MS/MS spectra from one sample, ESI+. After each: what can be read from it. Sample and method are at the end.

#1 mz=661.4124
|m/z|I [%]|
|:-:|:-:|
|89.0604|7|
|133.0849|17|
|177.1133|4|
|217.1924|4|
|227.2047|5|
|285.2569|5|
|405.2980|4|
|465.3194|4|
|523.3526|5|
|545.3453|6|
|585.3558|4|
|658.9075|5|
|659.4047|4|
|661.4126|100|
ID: Best ion formula, uncertain: C34H61O12+. This scan alone may not settle the call. Eluted at 6.7 min.

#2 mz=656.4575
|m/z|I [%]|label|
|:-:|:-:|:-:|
|87.0436|22|C4H7O2+|
|89.0602|9|C4H9O2+|
|117.0712|5||
|131.0687|6||
|133.0849|8|C6H13O3+|
|134.0882|5||
|177.1142|7||
|227.2014|100|C14H27O2+|
|228.2036|14||
|255.2315|4|C16H31O2+|
|653.4081|7||
|653.9049|4||
|654.4198|5||
|656.4572|66|C32H66NO12+ (precursor)|
ID: [M+NH4]+ of C32H62O12; probably CCCCCCCCCCCC(=O)OCCOCCOCCOCCOCCOCCOCCOCCOCCOC(C)=O or a near isomer. Eluted at 6.8 min.
Chance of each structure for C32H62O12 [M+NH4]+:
- CCCCCCCCCCCC(=O)OCCOCCOCCOCCOCCOCCOCCOCCOCCOC(C)=O, p=0.76
- not listed, p=0.24

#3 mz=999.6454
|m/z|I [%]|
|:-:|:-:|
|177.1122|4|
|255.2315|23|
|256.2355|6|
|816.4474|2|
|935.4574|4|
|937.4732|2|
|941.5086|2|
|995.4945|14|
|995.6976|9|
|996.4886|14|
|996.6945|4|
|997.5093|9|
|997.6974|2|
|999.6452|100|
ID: Best ion formula, uncertain: C48H96NaO19+. This ion alone may not settle the call. Eluted at 6.8 min.

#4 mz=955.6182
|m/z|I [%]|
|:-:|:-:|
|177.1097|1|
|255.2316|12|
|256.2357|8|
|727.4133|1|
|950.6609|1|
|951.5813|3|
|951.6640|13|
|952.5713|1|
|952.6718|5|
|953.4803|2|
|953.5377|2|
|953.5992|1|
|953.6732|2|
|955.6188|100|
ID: The ion is C46H92NaO18+. This ion alone may not settle the call. Eluted at 6.8 min.

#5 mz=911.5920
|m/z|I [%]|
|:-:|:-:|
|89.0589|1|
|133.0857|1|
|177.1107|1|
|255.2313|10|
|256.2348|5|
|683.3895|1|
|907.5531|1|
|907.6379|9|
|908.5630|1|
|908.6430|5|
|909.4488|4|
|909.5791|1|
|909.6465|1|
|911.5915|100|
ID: [M+Na]+ of C44H88O17; probably CCCCCCCCCCCCCC(=O)OCCOCCOCCOCCOCCOCCOCCOCCOCCOCCOCCOCCOCCOCCOCCO or a near isomer. Eluted at 6.8 min.

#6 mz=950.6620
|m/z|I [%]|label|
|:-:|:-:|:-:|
|89.0597|5|C4H9O2+|
|133.0858|9|C6H13O3+|
|177.1099|6||
|255.2315|100|C16H31O2+|
|256.2362|19||
|257.2356|2||
|933.6452|3||
|950.6617|55|C46H96NO18+ (precursor)|
ID: [M+NH4]+ of C46H92O18; probably CCCCCCCCCCCCCC(=O)OCCOCCOCCOCCOCCOCCOCCOCCOCCOCCOCCOCCOCCOCCOCCOCCO or a near isomer. Eluted at 6.8 min.
Chance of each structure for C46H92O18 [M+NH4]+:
- CCCCCCCCCCCCCC(=O)OCCOCCOCCOCCOCCOCCOCCOCCOCCOCCOCCOCCOCCOCCOCCOCCO, p=0.73
- not listed, p=0.27

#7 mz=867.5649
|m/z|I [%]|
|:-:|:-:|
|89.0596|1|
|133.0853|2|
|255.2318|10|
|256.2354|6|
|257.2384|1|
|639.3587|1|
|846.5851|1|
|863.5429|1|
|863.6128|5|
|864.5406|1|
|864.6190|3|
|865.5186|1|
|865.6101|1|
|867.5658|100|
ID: Best ion formula, uncertain: C42H84NaO16+. This ion alone may not settle the call. Eluted at 6.8 min.

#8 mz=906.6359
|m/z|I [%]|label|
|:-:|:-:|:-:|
|89.0598|5|C4H9O2+|
|133.0856|9|C6H13O3+|
|177.1131|3||
|255.2318|100|C16H31O2+|
|256.2354|19||
|257.2359|2||
|889.6136|3||
|906.6358|42|C44H92NO17+ (precursor)|
ID: [M+NH4]+ of C44H88O17; probably CCCCCCCCCCCCCC(=O)OCCOCCOCCOCCOCCOCCOCCOCCOCCOCCOCCOCCOCCOCCOCCO or a near isomer. Eluted at 6.8 min.
Chance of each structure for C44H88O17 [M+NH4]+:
- CCCCCCCCCCCCCC(=O)OCCOCCOCCOCCOCCOCCOCCOCCOCCOCCOCCOCCOCCOCCOCCO, p=0.78
- not listed, p=0.22

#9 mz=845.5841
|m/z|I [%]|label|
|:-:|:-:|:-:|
|89.0592|7|C4H9O2+|
|133.0850|8|C6H13O3+|
|177.1127|3||
|255.2320|100|C16H31O2+|
|256.2357|16||
|257.2372|3||
|387.3117|3||
|843.5406|4||
|845.5855|17|C42H85O16+ (precursor)|
ID: Tentatively CCCCCCCCCCCCCC(=O)OCCOCCOCCOCCOCCOCCOCCOCCOCCOCCOCCOCCOCCOCCO or a related isomer (C42H84O16, [M+H]+). Eluted at 6.8 min.
Chance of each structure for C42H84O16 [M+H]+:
- CCCCCCCCCCCCCC(=O)OCCOCCOCCOCCOCCOCCOCCOCCOCCOCCOCCOCCOCCOCCO, p=0.62
- not listed, p=0.38

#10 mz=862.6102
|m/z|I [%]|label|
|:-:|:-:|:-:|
|89.0598|5|C4H9O2+|
|133.0854|8|C6H13O3+|
|177.1140|2||
|255.2320|100|C16H31O2+|
|256.2352|16||
|257.2389|2||
|845.5840|3||
|862.6105|49|C42H88NO16+ (precursor)|
ID: [M+NH4]+ of C42H84O16; probably CCCCCCCCCCCCCC(=O)OCCOCCOCCOCCOCCOCCOCCOCCOCCOCCOCCOCCOCCOCCO or a near isomer. Eluted at 6.8 min.
Chance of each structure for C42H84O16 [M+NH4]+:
- CCCCCCCCCCCCCC(=O)OCCOCCOCCOCCOCCOCCOCCOCCOCCOCCOCCOCCOCCOCCO, p=0.78
- not listed, p=0.22

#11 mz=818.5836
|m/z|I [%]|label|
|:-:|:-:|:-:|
|89.0593|5|C4H9O2+|
|133.0857|7|C6H13O3+|
|177.1112|3||
|255.2320|100|C16H31O2+|
|256.2357|20||
|257.2394|2||
|801.5548|7|C40H81O15+|
|802.5601|3||
|818.5846|99|C40H84NO15+ (precursor)|
ID: [M+NH4]+ of C40H80O15; probably CCCCCCCCCCCCCC(=O)OCCOCCOCCOCCOCCOCCOCCOCCOCCOCCOCCOCCOCCO or a near isomer. Class: Fatty Acyls. Eluted at 6.8 min.
Chance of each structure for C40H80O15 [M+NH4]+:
- CCCCCCCCCCCCCC(=O)OCCOCCOCCOCCOCCOCCOCCOCCOCCOCCOCCOCCOCCO, p=0.78
- not listed, p=0.22

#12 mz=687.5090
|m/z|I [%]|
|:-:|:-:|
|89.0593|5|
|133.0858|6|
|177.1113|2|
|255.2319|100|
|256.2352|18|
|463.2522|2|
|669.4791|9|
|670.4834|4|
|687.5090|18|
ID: Best ion formula, uncertain: C35H73O12+. Class: Organooxygen compounds. The selected precursor is its M+2 isotope peak. Eluted at 6.9 min.

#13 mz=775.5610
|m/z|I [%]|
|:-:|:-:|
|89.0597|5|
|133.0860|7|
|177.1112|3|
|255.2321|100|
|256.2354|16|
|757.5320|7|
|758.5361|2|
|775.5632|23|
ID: Best ion formula, uncertain: C39H81O14+. The selected precursor is its M+2 isotope peak. Eluted at 6.9 min.

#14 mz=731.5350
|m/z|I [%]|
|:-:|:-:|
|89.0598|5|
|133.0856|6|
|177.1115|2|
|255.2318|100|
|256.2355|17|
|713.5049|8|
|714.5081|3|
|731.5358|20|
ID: Best ion formula, uncertain: C37H77O13+. The selected precursor is its M+2 isotope peak. Eluted at 6.9 min.

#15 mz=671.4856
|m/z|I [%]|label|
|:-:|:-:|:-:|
|89.0599|6||
|133.0858|7||
|177.1113|3||
|255.2319|100|C16H31O2+|
|256.2352|19||
|257.2379|2||
|669.4794|10||
ID: Best ion formula, uncertain: C36H72KO8+. Eluted at 6.9 min.
Chance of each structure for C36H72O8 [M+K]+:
- CCCCCCCCCCCCCC(=O)OCCOCCOCCOCCOCCOCCOCCCCCCCCCC (in silico), p=0.17
- not listed, p=0.83

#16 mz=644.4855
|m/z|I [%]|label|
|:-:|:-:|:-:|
|89.0596|5||
|133.0856|5||
|177.1114|2||
|255.2318|100|C16H31O2+|
|256.2353|19||
|625.4529|12||
|626.4556|4||
|642.4793|40||
|644.4838|4||
ID: Best ion formula, uncertain: C34H71KNO7+. This ion alone may not settle the call. Eluted at 6.9 min.

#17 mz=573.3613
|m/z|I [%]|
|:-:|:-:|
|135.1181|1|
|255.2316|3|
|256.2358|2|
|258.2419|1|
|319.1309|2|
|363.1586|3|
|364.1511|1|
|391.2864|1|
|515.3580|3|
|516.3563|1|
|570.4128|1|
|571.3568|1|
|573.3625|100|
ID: The ion is C28H54NaO10+. This scan alone may not settle the call. Eluted at 6.9 min.

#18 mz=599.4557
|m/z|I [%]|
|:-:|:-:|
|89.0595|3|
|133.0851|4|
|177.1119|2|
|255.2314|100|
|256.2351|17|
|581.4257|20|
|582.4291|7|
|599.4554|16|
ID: Best ion formula, uncertain: C31H65O10+. The selected precursor is its M+2 isotope peak. Eluted at 6.9 min.

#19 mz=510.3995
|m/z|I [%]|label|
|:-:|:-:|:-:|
|89.0597|3||
|133.0847|2||
|142.0256|9||
|255.2316|100|C16H31O2+|
|256.2343|16||
|369.3542|3||
|493.3729|16|C26H53O8+|
|494.3799|4||
|510.4002|12|C26H56NO8+ (precursor)|
ID: Tentatively CCCCCCCCCCCCCC(=O)OCCOCCOCCOCCOCCOCCO or a related isomer (C26H52O8, [M+NH4]+). Eluted at 7.0 min.
Chance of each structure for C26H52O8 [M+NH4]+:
- CCCCCCCCCCCCCC(=O)OCCOCCOCCOCCOCCOCCO, p=0.60
- not listed, p=0.40

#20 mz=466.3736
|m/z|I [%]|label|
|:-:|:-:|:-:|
|255.2318|100|C16H31O2+|
|256.2340|19||
|449.3481|12|C24H49O7+|
|450.3465|3||
|466.3731|3|C24H52NO7+ (precursor)|
ID: Tentatively CCCCCCCCCCCCCC(=O)OCCOCCOCCOCCOCCO or a related isomer (C24H48O7, [M+NH4]+). Eluted at 7.0 min.
Chance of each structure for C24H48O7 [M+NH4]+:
- CCCCCCCCCCCCCC(=O)OCCOCCOCCOCCOCCO, p=0.67
- not listed, p=0.33

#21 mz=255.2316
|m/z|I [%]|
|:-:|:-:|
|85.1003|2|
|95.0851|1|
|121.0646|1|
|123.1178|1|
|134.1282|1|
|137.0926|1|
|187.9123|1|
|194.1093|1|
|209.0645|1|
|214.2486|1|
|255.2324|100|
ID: Tentatively ethenyl tetradecanoate, C=COC(=O)CCCCCCCCCCCCC or a related isomer (C16H30O2, [M+H]+). Eluted at 7.0 min.

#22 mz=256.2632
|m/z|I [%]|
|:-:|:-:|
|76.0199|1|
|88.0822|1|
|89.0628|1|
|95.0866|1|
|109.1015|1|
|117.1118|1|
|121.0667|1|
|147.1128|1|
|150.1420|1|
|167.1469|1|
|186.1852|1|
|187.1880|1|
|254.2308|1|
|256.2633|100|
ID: Best ion formula, uncertain: C16H34NO+. Eluted at 7.0 min.

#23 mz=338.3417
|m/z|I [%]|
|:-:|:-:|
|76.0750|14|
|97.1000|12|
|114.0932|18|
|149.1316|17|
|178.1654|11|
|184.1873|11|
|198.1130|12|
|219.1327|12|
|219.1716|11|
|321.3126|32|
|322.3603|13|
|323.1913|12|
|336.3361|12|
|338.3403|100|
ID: C22H44NO+; most likely C22H43NO as [M+H]+. No structure assigned. Eluted at 7.1 min.

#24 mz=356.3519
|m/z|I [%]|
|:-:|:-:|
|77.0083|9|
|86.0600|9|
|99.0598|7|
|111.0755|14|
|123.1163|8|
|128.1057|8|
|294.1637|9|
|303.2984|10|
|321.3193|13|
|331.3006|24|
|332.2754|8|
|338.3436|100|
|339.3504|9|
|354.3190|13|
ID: The ion is C22H46NO2+. Eluted at 7.1 min.

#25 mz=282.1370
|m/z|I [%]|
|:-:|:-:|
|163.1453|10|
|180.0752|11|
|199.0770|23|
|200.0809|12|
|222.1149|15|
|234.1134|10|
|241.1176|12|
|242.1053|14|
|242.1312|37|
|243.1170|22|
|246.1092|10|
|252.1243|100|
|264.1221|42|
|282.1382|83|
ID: Mass differences fit C2H4O2 to 222.1149. No formula scored well. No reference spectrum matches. Eluted at 7.1 min.

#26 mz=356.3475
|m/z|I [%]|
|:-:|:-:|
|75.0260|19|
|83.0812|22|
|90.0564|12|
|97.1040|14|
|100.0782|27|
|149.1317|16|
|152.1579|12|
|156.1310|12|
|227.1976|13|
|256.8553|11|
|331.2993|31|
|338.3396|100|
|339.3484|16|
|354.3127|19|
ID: Small ions: 149.1317 C11H17+. No formula scored well. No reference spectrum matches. Eluted at 7.1 min.

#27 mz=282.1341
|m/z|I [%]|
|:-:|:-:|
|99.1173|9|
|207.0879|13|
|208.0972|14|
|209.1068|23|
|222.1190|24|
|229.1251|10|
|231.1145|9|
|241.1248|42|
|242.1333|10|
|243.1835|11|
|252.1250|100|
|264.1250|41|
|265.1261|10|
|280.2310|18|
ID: Small ions: 99.1173 C7H15+. No formula scored well. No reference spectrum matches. Eluted at 7.1 min.

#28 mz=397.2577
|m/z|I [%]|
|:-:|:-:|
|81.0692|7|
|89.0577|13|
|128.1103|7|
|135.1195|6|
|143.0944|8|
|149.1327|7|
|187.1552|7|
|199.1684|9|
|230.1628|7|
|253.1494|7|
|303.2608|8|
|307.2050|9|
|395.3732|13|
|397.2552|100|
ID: Best ion formula, uncertain: C20H38NaO6+. This ion alone may not settle the call. Eluted at 7.2 min.

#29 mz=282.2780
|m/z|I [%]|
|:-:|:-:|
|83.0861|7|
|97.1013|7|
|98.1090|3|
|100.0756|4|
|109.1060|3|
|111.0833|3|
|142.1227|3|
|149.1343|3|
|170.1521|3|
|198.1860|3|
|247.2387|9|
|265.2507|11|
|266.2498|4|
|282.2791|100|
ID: A weak lead: FA 18:1 amide, C18H35NO, [M+H]+. Eluted at 7.2 min.

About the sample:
Sample origin: Homo sapiens
MS platform: maXis
Study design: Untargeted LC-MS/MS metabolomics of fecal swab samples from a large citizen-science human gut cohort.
Material: feces
Extract: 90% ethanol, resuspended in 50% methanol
Clinical group: healthy
Project: AmericanGut3K dataset
